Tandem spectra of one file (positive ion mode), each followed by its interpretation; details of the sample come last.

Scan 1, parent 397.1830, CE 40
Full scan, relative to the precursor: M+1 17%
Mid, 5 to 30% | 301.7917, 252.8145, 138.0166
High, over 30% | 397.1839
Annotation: Composition C18H30NaO8+; not identified further. This ion alone may not settle the call. Retention time: 377 s.

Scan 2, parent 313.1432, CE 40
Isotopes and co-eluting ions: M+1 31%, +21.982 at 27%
Low, up to 5% | 215.0823, 186.9949, 309.2368
Mid, 5 to 30% | 301.7745, 57.0709 [C4H9+], 159.0204, 301.8149
High, over 30% | 91.0550 [C7H7+], 149.0237 [C8H5O3+]
Annotation: [M+H]+ of C19H20O4; probably Benzyl butyl phthalate, CCCCOC(=O)c1ccccc1C(=O)OCc1ccccc1 or a near isomer. Retention time: 377 s.
Candidates for C19H20O4 [M+H]+, with the chance of each: Benzyl butyl phthalate, CCCCOC(=O)c1ccccc1C(=O)OCc1ccccc1 81%; other 19%

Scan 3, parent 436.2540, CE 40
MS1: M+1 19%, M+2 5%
Low, up to 5% | 301.8115
Mid, 5 to 30% | 69.0344 [C4H5O+]
High, over 30% | 113.0602 [C6H9O2+]
Annotation: Tentatively C=C(C)C(=O)OCCOCCOCCOCCOCCOCCOC(=O)C(=C)C (C20H34O9, [M+NH4]+). Likely class: Carboxylic acids and derivatives. Retention time: 378 s.
Candidates for C20H34O9 [M+NH4]+, with the chance of each: C=C(C)C(=O)OCCOCCOCCOCCOCCOCCOC(=O)C(=C)C 68%; other 32%

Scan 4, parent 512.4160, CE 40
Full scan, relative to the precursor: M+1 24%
Mid, 5 to 30% | 60.9376, 301.8150, 116.8700, 84.9379, 58.0664
High, over 30% | 89.0605 [C4H9O2+], 327.2010, 133.0860 [C6H13O3+], 301.7786
Annotation: C26H58NO8+; most likely C26H54O8 as [M+NH4]+. No structure assigned. This scan alone may not settle the call. Retention time: 378 s.
Candidates for C26H54O8 [M+NH4]+, with the chance of each: Dodecylheptaglycol, CCCCCCCCCCCCOCCOCCOCCOCCOCCOCCOCCO 33%; CCCCCCOCCOCCOCCOCCOCCOCCOCCOCCCCCC 8%; CCCCCCCOCCOCCOCCOCCOCCOCCOCCOCCCCC 6%; other 53%

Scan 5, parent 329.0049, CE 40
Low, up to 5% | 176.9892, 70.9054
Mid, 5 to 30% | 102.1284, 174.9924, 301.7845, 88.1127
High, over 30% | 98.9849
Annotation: Best ion formula, uncertain: C9H19Cl3O4P+. Likely class: Organic phosphoric acids and derivatives. What was isolated is the M+2 isotope of that ion. The spectrum may be mixed. Retention time: 378 s.

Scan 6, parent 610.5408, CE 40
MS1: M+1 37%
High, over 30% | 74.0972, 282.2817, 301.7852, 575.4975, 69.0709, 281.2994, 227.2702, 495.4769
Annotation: Best ion formula, uncertain: C37H72NO5+. Retention time: 379 s.

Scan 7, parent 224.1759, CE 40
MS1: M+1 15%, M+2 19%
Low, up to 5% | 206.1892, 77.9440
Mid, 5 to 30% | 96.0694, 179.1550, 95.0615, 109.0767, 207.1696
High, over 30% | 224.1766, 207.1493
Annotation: Best ion formula, uncertain: C12H22N3O+. The call may need more than this one scan. Retention time: 379 s.

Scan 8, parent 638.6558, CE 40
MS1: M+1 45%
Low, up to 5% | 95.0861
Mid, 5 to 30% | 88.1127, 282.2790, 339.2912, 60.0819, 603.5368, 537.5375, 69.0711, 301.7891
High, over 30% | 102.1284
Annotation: Low-mass fragments fit 102.1284 C6H16N+, 88.1127 C5H14N+. Tentative formulas, best first: C40H84N3O2+, score 0.24. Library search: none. Retention time: 379 s.

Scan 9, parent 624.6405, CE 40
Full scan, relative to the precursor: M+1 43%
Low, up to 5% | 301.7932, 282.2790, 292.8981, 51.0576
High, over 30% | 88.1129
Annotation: Low-mass fragments fit 88.1129 C5H14N+. Tentative formulas, best first: C39H82N3O2+, score 0.17. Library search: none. Retention time: 379 s.

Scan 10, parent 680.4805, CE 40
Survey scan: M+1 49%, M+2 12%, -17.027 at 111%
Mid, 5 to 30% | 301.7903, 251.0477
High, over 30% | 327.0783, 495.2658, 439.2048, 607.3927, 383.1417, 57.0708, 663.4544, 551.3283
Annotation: Best ion formula, uncertain: C42H67NO4P+. Retention time: 380 s.

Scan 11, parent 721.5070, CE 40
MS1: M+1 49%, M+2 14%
Low, up to 5% | 301.7988
High, over 30% | 59.0613 [C2H7N2+]
Annotation: Best ion formula, uncertain: C44H70N2O4P+. This ion alone may not settle the call. Retention time: 380 s.

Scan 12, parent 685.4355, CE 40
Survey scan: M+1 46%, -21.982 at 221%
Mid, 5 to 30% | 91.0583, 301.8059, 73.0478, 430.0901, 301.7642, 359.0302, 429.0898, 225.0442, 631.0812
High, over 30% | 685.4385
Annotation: Best ion formula, uncertain: C42H63NaO4P+. This ion alone may not settle the call. Retention time: 380 s.

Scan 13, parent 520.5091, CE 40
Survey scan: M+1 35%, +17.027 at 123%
Mid, 5 to 30% | 93.0709 [C7H9+]
High, over 30% | 264.2688, 520.5120 [C34H66NO2+ precursor], 502.4993, 280.2639, 55.0552 [C4H7+], 79.0552 [C6H7+], 69.0709 [C5H9+], 81.0708 [C6H9+], 67.0553 [C5H7+]
Annotation: Composition C34H66NO2+; not identified further. Retention time: 381 s.

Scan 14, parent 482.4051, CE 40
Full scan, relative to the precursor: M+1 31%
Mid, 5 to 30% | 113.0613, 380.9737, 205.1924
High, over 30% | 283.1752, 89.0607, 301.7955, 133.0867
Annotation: Composition C25H56NO7+; not identified further. This scan alone may not settle the call. Retention time: 381 s.

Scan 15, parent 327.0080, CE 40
Low, up to 5% | 233.0372, 259.8661, 74.0905, 190.8010
Mid, 5 to 30% | 174.9923 [C3H9ClO4P+], 301.7761, 152.0633
High, over 30% | 98.9848
Annotation: Best ion formula, uncertain: C9H19Cl3O4P+. Retention time: 381 s.
Candidates for C9H18Cl3O4P [M+H]+, with the chance of each: Tris(1-chloro-2-propyl)phosphate, CC(CCl)OP(=O)(OC(C)CCl)OC(C)CCl 30%; Tris(2-chloropropyl) phosphate, CC(Cl)COP(=O)(OCC(C)Cl)OCC(C)Cl 4%; other 66%

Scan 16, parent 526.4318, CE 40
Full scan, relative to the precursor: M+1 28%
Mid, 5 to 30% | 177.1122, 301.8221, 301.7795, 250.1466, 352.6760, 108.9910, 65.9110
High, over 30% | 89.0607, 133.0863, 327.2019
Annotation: C27H60NO8+; most likely C27H56O8 as [M+NH4]+. No structure assigned. Retention time: 382 s.

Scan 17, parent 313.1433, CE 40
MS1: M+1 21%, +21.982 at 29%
Low, up to 5% | 140.0253, 166.9901, 66.9222, 133.8508
Mid, 5 to 30% | 159.0207, 301.7868, 215.0836, 57.0709 [C4H9+]
High, over 30% | 91.0550 [C7H7+], 149.0239 [C8H5O3+]
Annotation: [M+H]+ of C19H20O4; probably Benzyl butyl phthalate, CCCCOC(=O)c1ccccc1C(=O)OCc1ccccc1 or a near isomer. Likely class: Benzene and substituted derivatives. Retention time: 382 s.
Candidates for C19H20O4 [M+H]+, with the chance of each: Benzyl butyl phthalate, CCCCOC(=O)c1ccccc1C(=O)OCc1ccccc1 81%; other 19%

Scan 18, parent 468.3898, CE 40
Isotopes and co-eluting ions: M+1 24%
Mid, 5 to 30% | 410.1901, 234.8082, 316.1400, 197.1263
High, over 30% | 89.0605, 283.1765 [C12H27O7+], 133.0870, 301.8013
Annotation: C24H54NO7+; most likely C24H50O7 as [M+NH4]+. No structure assigned. Likely class: Organooxygen compounds. Retention time: 382 s.
Candidates for C24H50O7 [M+NH4]+, with the chance of each: Hexaethylene glycol monododecyl ether, CCCCCCCCCCCCOCCOCCOCCOCCOCCOCCO 14%; CCCCCCCCCCC(C)OCCOCCOCCOCCOCCOCCO (in silico) 10%; CC(C)CC(C)CC(CC(C)C)OCCOCCOCCOCCOCCOCCO 5%; other 71%

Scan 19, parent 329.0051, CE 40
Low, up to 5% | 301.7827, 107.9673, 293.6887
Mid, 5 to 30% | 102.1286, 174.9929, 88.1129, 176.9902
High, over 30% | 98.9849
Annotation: Best ion formula, uncertain: C9H19Cl3O4P+. Likely class: Organic phosphoric acids and derivatives. What was isolated is the M+2 isotope of that ion. Retention time: 383 s.

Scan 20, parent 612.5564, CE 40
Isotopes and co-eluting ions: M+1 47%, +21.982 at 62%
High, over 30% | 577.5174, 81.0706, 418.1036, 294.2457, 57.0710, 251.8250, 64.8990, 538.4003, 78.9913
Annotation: Best ion formula, uncertain: C37H74NO5+. Much of the strong signal is not assigned to this ion. Retention time: 383 s.

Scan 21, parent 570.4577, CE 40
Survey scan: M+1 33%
Mid, 5 to 30% | 516.8101, 51.9811, 71.1035, 125.8298, 57.0707 [C4H9+], 206.8291
High, over 30% | 89.0607 [C4H9O2+], 371.2309 [C16H35O9+], 133.0868 [C6H13O3+], 301.7969
Annotation: Best ion formula, uncertain: C29H64NO9+. Retention time: 383 s.

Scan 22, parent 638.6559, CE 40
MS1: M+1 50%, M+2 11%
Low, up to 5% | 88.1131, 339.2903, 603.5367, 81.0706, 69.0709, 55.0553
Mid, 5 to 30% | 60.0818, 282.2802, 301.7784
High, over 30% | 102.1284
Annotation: Low-mass fragments fit 102.1284 C6H16N+. Tentative formulas, best first: C40H84N3O2+, score 0.46. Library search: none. Retention time: 384 s.

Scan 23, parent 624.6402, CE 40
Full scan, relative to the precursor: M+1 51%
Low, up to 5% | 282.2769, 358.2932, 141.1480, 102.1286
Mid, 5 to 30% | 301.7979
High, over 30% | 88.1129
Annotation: Low-mass fragments fit 88.1129 C5H14N+. Tentative formulas, best first: C39H82N3O2+, score 0.27. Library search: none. Retention time: 384 s.

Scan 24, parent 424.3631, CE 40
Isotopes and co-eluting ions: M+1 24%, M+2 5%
Mid, 5 to 30% | 301.8102, 89.0604, 239.1499 [C10H23O6+], 301.7686, 133.0863, 90.9770, 86.0239, 80.9492
High, over 30% | 88.1129
Annotation: Best ion formula, uncertain: C22H50NO6+. Likely class: Organooxygen compounds. Retention time: 384 s.

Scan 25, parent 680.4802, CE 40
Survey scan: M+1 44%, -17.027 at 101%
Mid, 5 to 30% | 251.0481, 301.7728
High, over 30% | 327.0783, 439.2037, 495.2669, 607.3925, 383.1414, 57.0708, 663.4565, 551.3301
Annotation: Best ion formula, uncertain: C42H67NO4P+. Retention time: 384 s.

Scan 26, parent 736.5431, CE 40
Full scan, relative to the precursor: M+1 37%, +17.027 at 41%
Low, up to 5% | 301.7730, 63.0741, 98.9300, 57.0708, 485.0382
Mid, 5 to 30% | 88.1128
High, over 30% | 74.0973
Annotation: Low-mass fragments fit 88.1128 C5H14N+, 74.0973 C4H12N+. Tentative formulas, best first: C46H75NO4P+, score 0.27. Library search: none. Retention time: 385 s.

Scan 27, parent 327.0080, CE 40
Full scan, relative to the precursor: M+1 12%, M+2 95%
Low, up to 5% | 89.0603, 152.0627, 250.9998, 301.7982, 62.9827, 180.9659
Mid, 5 to 30% | 174.9924 [C3H9ClO4P+], 233.0366, 153.0701
High, over 30% | 98.9849
Annotation: Best ion formula, uncertain: C9H19Cl3O4P+. Likely class: Organic phosphoric acids and derivatives. Retention time: 386 s.
Candidates for C9H18Cl3O4P [M+H]+, with the chance of each: Tris(1-chloro-2-propyl)phosphate, CC(CCl)OP(=O)(OC(C)CCl)OC(C)CCl 30%; Tris(2-chloropropyl) phosphate, CC(Cl)COP(=O)(OCC(C)Cl)OCC(C)Cl 4%; other 66%

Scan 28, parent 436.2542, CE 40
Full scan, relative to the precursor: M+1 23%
Low, up to 5% | 301.7853
Mid, 5 to 30% | 69.0344 [C4H5O+]
High, over 30% | 113.0602 [C6H9O2+]
Annotation: C20H38NO9+; most likely C20H34O9 as [M+NH4]+. No structure assigned. Likely class: Carboxylic acids and derivatives. Retention time: 386 s.
Candidates for C20H34O9 [M+NH4]+, with the chance of each: C=C(C)C(=O)OCCOCCOCCOCCOCCOCCOC(=O)C(=C)C 57%; other 43%

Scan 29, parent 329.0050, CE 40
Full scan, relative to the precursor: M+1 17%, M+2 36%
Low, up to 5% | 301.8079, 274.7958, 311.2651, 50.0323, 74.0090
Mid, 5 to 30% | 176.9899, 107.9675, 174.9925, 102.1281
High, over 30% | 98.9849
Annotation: Best ion formula, uncertain: C9H19Cl3O4P+. What was isolated is the M+2 isotope of that ion. Retention time: 387 s.

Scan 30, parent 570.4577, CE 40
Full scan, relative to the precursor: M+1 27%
High, over 30% | 89.0606 [C4H9O2+], 133.0865 [C6H13O3+], 371.2281, 301.8002, 102.1288
Annotation: Composition C29H64NO9+; not identified further. Likely class: Organooxygen compounds. This scan alone may not settle the call. Retention time: 388 s.

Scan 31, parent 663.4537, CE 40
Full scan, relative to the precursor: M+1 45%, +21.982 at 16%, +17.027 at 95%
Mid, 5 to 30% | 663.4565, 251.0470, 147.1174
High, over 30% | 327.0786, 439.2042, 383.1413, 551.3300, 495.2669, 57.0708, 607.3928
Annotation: Low-mass fragments fit 147.1174 C11H15+. No formula scored well. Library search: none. Retention time: 388 s.

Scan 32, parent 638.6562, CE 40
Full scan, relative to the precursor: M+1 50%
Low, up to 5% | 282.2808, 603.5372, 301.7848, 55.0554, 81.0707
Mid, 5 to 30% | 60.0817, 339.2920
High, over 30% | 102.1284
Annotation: Low-mass fragments fit 102.1284 C6H16N+. Tentative formulas, best first: C40H84N3O2+, score 0.37. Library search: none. Retention time: 388 s.

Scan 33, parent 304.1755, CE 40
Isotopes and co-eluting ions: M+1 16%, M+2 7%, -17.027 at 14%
Low, up to 5% | 68.0291, 254.7569
Mid, 5 to 30% | 69.0343 [C4H5O+ (piece *C(=O)C(=C)C)], 91.0549 [C7H7+]
High, over 30% | 113.0602 [C6H9O2+ (piece *CCOC(=O)C(=C)C)]
Annotation: Likely C=C(C)C(=O)OCCOCCOCCOC(=O)C(=C)C (C14H22O6, [M+NH4]+). Likely class: Carboxylic acids and derivatives. Retention time: 388 s.
Candidates for C14H22O6 [M+NH4]+, with the chance of each: C=C(C)C(=O)OCCOCCOCCOC(=O)C(=C)C 75%; other 25%

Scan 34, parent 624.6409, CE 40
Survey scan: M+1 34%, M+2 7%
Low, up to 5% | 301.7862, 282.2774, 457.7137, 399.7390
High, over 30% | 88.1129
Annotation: Low-mass fragments fit 88.1129 C5H14N+. Tentative formulas, best first: C39H82N3O2+, score 0.10. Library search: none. Retention time: 388 s.

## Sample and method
Mass spectrometer: Thermo Q Exactive HF hybrid Orbitrap
Run type: blank
Project: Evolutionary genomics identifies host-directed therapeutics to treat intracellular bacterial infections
